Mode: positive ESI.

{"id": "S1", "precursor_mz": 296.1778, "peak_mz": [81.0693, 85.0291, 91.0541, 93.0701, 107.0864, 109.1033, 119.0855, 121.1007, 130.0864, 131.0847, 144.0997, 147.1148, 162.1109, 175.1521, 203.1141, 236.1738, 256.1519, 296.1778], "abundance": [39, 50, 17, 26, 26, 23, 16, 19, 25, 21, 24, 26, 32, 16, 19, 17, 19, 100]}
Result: Low-mass fragments fit 121.1007 C9H13+, 119.0855 C9H11+, 107.0864 C8H11+, 93.0701 C7H9+, 91.0541 C7H7+, 85.0291 C4H5O2+, 81.0693 C6H9+. No formula scored well. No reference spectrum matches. RT = 6.9 min

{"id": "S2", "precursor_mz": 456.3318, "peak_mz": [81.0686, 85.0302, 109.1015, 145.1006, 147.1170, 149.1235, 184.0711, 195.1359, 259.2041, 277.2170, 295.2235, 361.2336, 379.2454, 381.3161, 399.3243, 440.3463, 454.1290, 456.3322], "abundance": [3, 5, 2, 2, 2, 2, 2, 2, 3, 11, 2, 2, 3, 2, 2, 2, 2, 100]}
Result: Best ion formula, uncertain: C25H46NO6+. RT = 7.1 min

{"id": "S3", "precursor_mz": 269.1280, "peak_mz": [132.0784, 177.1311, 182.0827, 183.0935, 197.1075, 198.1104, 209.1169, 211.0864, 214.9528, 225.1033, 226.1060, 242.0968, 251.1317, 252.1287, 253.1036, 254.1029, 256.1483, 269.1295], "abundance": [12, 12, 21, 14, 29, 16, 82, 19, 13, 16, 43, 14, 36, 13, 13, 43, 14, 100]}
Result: Best ion formula, uncertain: C16H17N2O2+. A better scan would help confirm this. Some main peaks are unassigned, so the spectrum may be mixed. RT = 7.1 min

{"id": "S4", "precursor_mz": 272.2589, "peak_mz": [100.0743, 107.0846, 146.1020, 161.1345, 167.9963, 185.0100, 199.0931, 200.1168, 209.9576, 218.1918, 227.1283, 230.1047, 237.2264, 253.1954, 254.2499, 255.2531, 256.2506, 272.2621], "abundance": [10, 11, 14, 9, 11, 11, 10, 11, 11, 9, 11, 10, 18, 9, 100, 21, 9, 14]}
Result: Best ion formula, uncertain: C16H34NO2+. RT = 7.2 min

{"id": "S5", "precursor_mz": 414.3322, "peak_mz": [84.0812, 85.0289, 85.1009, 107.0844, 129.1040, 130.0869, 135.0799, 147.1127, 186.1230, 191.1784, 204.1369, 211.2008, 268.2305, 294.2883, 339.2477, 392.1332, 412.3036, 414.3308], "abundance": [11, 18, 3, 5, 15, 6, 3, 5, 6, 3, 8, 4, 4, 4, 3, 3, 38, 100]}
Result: Low-mass fragments fit 147.1127 C6H15N2O2+, 130.0869 C6H12NO2+, 85.1009 C6H13+, 85.0289 C4H5O2+, 84.0812 C5H10N+. No formula scored well. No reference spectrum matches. RT = 7.2 min

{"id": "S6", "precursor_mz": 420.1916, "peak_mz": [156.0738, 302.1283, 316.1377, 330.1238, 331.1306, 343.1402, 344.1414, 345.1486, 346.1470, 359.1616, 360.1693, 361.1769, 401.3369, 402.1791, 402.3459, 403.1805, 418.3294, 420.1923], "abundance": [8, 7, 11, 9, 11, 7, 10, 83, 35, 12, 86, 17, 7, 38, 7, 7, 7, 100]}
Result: Precursor loses C2H4O2 to 360.1693. No formula scored well. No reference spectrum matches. RT = 7.3 min

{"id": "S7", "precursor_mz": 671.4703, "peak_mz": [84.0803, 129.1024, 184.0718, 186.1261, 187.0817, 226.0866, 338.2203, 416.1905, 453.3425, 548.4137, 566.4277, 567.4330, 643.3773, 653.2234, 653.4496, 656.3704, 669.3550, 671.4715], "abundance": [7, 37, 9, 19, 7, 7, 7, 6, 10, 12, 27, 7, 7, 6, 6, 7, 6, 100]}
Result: Low-mass fragments fit 129.1024 C6H13N2O+, 84.0803 C5H10N+. No formula scored well. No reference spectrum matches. RT = 7.4 min

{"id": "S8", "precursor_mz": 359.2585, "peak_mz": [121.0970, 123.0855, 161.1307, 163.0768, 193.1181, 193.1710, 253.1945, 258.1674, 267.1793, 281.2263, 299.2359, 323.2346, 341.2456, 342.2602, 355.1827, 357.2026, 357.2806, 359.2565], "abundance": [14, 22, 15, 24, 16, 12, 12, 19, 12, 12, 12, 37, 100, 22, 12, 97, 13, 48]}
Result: Best ion formula, uncertain: C23H35O3+. Some main peaks are unassigned, so the spectrum may be mixed. RT = 7.4 min

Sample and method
Mass spectrometer: maXis
Run type: pooled QC
Project: CalTech murine model autism study
Tags: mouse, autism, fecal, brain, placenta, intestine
